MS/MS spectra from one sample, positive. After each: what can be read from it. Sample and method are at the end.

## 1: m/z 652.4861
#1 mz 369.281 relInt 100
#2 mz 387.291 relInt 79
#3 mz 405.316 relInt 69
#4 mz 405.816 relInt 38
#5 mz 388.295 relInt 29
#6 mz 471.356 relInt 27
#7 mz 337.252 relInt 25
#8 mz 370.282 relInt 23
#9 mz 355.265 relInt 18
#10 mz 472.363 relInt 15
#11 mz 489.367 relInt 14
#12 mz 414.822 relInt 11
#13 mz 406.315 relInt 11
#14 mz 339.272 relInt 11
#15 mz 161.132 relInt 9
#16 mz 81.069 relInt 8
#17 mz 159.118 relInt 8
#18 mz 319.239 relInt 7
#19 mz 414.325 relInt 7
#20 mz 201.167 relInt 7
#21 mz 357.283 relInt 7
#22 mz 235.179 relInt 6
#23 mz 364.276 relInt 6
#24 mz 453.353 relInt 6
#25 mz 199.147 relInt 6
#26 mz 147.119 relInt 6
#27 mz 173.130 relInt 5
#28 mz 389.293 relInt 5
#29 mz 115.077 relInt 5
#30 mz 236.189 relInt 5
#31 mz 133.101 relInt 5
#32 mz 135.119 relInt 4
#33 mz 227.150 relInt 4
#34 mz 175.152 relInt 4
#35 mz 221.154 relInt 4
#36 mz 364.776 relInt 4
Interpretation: Small ions: 147.119 C11H15+, 115.077 C6H11O2+. Retention 361 s.

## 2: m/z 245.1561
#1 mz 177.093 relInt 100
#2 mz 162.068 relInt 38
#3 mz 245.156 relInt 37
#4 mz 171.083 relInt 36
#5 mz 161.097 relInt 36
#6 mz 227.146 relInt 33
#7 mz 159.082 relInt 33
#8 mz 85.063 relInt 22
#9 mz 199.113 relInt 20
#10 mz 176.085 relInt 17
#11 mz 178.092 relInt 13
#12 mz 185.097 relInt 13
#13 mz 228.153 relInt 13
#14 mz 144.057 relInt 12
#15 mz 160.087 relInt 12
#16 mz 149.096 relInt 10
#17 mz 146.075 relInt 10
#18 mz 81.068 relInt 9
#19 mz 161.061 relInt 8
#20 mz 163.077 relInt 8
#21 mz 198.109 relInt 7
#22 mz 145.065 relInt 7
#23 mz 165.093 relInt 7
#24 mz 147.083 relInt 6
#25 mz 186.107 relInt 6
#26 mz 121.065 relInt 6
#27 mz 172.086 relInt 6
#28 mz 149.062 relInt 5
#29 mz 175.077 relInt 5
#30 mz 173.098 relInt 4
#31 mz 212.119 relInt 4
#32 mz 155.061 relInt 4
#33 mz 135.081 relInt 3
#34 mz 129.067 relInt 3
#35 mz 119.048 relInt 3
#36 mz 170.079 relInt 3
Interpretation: Neutral losses: H2O to 227.146, C5H8 to 177.093. Ranked ion formulas (unconfirmed): C16H21O2+ (80% of fragment height). If C16H21O2+: assigned ions: 227.146 C16H19O+, 199.113 C14H15O+, 185.097 C13H13O+, 177.093 C11H13O2+, 175.077 C11H11O2+, 173.098 C12H13O+, 171.083 C12H11O+, 165.093 C10H13O2+, 163.077 C10H11O2+, 161.097 C11H13O+, 161.061 C10H9O2+, 159.082 C11H11O+, 149.096 C10H13O+, 147.083 C10H11O+, 145.065 C10H9O+, 121.065 C8H9O+. Retention 378 s.

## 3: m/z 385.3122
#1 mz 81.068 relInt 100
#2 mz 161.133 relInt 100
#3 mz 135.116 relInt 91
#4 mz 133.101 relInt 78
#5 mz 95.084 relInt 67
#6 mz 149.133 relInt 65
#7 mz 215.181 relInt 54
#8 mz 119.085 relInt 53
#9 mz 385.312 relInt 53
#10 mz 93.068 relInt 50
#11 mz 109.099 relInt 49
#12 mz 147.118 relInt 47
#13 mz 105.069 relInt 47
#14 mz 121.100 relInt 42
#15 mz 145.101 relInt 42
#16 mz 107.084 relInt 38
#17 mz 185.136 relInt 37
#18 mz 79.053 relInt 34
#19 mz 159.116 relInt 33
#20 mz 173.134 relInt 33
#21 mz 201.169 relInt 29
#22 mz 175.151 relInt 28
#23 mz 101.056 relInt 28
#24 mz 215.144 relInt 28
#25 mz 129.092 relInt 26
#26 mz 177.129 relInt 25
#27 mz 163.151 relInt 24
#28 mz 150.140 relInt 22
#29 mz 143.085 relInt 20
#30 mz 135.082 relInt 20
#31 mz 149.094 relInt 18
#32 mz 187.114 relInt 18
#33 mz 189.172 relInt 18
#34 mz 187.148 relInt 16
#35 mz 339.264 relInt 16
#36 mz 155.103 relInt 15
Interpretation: Small ions: 147.118 C11H15+. Retention 390 s.

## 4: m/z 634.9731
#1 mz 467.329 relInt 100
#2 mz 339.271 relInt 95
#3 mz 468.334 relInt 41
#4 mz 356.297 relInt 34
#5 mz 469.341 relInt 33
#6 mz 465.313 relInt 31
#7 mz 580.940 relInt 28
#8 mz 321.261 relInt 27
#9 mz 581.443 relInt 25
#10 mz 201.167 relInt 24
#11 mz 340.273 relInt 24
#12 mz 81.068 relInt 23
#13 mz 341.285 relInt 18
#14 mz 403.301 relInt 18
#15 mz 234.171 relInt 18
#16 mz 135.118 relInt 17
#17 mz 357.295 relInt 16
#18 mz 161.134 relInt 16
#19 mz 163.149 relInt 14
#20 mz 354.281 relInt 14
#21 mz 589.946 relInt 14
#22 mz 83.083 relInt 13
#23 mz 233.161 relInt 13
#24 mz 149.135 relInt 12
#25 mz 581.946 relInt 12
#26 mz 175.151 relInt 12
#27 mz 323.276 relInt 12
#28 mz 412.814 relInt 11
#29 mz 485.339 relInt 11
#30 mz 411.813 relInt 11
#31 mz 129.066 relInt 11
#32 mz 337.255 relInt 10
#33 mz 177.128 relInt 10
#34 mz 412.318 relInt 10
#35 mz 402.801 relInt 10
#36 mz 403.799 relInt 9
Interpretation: Neutral losses: 3 H2O to 580.940. Small ions: 161.134 C12H17+, 135.118 C10H15+. Retention 398 s.

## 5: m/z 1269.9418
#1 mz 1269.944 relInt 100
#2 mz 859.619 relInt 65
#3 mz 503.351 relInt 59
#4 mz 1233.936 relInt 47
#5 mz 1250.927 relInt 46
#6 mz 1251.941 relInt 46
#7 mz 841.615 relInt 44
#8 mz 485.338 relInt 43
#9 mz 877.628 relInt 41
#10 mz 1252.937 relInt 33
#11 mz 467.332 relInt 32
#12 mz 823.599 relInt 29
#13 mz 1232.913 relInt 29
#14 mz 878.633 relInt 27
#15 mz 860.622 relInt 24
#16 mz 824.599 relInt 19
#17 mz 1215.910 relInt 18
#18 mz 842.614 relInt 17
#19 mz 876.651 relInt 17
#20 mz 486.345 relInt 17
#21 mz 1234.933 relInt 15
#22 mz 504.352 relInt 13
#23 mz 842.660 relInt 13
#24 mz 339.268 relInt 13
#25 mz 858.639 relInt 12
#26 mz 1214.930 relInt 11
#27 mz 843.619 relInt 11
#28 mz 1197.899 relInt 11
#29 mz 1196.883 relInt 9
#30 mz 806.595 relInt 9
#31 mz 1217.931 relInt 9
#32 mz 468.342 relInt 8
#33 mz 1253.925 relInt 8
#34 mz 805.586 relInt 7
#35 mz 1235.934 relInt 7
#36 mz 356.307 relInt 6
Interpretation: Neutral losses: H2O to 1251.941, 3 H2O to 1215.910. Retention 398 s.

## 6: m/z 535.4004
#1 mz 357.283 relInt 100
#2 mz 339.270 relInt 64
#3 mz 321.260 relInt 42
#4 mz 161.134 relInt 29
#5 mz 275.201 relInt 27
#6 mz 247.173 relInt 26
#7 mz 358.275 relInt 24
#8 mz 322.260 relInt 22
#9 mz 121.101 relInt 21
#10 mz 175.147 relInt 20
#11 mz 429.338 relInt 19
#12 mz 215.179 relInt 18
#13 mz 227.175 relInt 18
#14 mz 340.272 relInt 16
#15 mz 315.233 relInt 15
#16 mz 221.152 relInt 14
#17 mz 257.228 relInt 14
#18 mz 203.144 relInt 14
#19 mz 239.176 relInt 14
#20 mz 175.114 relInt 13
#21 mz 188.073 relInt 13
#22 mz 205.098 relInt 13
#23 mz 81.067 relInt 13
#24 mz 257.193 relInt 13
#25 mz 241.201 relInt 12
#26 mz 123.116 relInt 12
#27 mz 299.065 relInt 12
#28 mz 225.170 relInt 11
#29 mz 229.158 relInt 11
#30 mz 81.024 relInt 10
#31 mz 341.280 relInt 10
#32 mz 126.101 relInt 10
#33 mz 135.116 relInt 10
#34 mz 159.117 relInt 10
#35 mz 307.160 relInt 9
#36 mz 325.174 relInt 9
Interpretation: Small ions: 161.134 C12H17+. Retention 400 s.

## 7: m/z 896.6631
#1 mz 486.357 relInt 100
#2 mz 893.579 relInt 70
#3 mz 132.103 relInt 55 id C6H14NO2+
#4 mz 468.349 relInt 55 id C30H46NO3+
#5 mz 337.255 relInt 51 id C24H33O+
#6 mz 841.643 relInt 39
#7 mz 485.349 relInt 37
#8 mz 892.573 relInt 36
#9 mz 487.361 relInt 36
#10 mz 842.643 relInt 32
#11 mz 339.271 relInt 32
#12 mz 823.626 relInt 28
#13 mz 440.355 relInt 26 id C29H46NO2+
#14 mz 859.648 relInt 22
#15 mz 894.573 relInt 19
#16 mz 470.330 relInt 19 id C29H44NO4+
#17 mz 878.663 relInt 17 id C54H88NO8+ (loss of H2O)
#18 mz 469.350 relInt 16 id C34H45O+
#19 mz 355.271 relInt 15
#20 mz 860.659 relInt 15
#21 mz 824.613 relInt 14 id C50H82NO8+ (loss of C4H8O)
#22 mz 877.680 relInt 14
#23 mz 338.258 relInt 13
#24 mz 357.283 relInt 13 id C24H37O2+
#25 mz 843.633 relInt 11 id C51H87O9+ (loss of C3H3N)
#26 mz 147.076 relInt 9
#27 mz 823.681 relInt 9
#28 mz 422.349 relInt 8 id C22H48NO6+
#29 mz 503.380 relInt 8
#30 mz 133.106 relInt 8
#31 mz 161.135 relInt 8
#32 mz 486.285 relInt 8
#33 mz 201.169 relInt 8
#34 mz 356.272 relInt 8
#35 mz 825.664 relInt 8 id C52H89O7+ (loss of C2HNO2)
#36 mz 121.068 relInt 7
Interpretation: Ion formula probably C54H90NO9+. (p = 0.52). Retention 407 s.
Ranked candidates for C54H89NO9 [M+H]+: lysinochenodeoxcholic acid dimer, CC(CCC(=O)NCCCCC(OC(=O)CCC(C)C1CCC2C3C(O)CC4CC(O)CCC4(C)C3CCC12C)C(=O)O)C1CCC2C3C(O)CC4CC(O)CCC4(C)C3CCC12C 15%; lysinodeoxycholic acid dimer, CC(CCC(=O)NCCCCC(OC(=O)CCC(C)C1CCC2C3CCC4CC(O)CCC4(C)C3CC(O)C12C)C(=O)O)C1CCC2C3CCC4CC(O)CCC4(C)C3CC(O)C12C 4%; something else 81%

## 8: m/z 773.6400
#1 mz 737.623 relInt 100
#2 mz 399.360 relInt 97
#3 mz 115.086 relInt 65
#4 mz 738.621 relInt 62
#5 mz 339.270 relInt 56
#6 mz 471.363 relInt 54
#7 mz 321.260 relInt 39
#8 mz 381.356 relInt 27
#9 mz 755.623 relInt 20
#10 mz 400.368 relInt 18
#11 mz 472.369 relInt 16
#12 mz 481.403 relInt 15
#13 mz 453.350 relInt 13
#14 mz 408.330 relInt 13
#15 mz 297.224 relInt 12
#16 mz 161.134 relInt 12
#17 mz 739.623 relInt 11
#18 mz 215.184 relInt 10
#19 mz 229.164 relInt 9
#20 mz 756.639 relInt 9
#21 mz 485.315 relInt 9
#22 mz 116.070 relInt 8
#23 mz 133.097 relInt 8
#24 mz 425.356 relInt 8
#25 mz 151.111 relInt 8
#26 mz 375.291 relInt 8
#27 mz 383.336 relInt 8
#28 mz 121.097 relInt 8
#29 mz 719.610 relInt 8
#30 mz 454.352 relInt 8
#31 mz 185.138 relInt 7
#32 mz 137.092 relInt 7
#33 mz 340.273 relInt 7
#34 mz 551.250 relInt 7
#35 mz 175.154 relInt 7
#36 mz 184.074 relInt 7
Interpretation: Neutral losses: 2 H2O to 737.623. Small ions: 161.134 C12H17+, 133.097 C5H13N2O2+, 121.097 C4H13N2O2+, 116.070 C5H10NO2+, 115.086 C5H11N2O+. Retention 408 s.

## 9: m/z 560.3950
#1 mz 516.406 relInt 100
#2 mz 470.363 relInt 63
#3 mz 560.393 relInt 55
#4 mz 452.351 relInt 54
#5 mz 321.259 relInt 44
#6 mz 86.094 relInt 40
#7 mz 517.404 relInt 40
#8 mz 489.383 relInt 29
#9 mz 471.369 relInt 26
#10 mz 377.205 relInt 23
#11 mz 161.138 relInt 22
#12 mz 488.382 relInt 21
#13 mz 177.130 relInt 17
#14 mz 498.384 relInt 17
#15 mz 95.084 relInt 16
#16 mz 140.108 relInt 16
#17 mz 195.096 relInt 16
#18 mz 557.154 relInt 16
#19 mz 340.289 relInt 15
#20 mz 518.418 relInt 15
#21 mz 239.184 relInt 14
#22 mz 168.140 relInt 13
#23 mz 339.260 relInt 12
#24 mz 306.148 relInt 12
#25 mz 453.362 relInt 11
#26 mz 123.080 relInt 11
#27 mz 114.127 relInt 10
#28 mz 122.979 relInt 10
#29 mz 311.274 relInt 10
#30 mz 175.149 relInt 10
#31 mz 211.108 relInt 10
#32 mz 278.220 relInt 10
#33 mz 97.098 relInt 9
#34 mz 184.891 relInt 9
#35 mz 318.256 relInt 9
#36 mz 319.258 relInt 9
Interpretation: Neutral losses: CO2 to 516.406. Small ions: 114.127 C7H16N+. Retention 413 s.

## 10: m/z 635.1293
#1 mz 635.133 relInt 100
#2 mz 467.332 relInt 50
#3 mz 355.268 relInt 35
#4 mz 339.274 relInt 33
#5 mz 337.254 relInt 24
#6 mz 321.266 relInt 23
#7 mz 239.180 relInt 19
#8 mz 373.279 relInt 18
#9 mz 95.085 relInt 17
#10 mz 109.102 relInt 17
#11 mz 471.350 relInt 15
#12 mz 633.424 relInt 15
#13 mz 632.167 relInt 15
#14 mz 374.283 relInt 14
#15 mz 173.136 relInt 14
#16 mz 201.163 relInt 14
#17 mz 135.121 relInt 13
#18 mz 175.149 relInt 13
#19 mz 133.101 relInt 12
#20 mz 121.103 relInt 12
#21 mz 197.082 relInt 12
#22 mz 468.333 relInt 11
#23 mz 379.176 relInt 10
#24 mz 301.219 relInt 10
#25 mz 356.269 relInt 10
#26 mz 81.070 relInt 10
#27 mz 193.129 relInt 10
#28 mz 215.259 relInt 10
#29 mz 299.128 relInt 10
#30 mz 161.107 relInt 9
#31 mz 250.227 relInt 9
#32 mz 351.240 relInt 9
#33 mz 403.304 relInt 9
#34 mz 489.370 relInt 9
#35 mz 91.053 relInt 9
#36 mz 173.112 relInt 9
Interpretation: Small ions: 121.103 C9H13+. Retention 415 s.

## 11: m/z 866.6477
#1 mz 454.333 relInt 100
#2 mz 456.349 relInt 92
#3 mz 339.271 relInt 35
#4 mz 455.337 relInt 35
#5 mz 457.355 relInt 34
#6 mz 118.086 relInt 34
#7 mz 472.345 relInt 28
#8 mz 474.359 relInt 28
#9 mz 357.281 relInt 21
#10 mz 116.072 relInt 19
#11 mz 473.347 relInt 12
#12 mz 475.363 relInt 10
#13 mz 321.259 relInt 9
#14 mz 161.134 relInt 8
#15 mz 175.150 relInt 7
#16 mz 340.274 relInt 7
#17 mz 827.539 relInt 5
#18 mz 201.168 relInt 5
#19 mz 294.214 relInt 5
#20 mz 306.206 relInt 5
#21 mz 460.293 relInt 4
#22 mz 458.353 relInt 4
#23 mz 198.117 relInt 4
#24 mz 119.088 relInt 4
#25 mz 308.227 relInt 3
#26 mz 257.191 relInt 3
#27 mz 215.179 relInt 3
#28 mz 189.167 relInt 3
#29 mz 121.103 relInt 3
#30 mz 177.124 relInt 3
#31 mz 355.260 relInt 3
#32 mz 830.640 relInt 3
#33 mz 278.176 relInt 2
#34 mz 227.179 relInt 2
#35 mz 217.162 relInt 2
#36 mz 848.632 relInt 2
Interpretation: Small ions: 161.134 C12H17+, 118.086 C5H12NO2+, 116.072 C5H10NO2+. Retention 415 s.

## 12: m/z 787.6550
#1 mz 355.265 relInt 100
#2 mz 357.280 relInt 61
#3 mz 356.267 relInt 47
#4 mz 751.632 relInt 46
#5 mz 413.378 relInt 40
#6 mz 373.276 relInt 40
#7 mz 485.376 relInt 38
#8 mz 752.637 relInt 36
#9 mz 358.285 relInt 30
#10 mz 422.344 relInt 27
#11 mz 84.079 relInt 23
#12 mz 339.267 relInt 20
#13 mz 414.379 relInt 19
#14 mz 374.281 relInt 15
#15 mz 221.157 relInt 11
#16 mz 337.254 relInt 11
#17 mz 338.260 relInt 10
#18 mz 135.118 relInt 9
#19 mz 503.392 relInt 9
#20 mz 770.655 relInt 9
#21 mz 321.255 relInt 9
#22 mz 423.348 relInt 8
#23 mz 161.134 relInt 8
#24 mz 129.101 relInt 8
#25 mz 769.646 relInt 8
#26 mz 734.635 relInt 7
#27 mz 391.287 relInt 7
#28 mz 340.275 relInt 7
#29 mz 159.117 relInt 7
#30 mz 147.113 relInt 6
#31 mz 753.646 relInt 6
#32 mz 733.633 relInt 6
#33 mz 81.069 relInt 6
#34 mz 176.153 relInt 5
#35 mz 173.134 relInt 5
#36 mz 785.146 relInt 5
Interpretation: Small ions: 173.134 C13H17+, 161.134 C12H17+, 147.113 C6H15N2O2+, 135.118 C10H15+. Retention 417 s.

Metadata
Instrument: maXis
Sample metadata: material: synthetic conjugated bile acid mixture (bile acids CA, CDCA, DCA, HDCA, UDCA, muricholic acids with amino acids); run type: standard; method: maXis Q-ToF LC-MS/MS
Dataset: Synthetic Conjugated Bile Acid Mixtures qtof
